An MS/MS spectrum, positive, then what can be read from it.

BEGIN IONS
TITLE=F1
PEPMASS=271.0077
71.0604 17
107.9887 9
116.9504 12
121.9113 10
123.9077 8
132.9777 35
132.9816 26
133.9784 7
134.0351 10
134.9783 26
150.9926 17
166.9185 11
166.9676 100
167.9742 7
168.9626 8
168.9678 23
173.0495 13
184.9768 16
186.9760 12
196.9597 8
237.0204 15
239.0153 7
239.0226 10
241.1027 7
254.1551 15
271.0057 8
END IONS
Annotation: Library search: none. Formula: undetermined. Neutral losses: H2S to 237.0204. RT = 81 s Energy setting: 15.

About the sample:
Acquired on: Waters SYNAPT G2-S
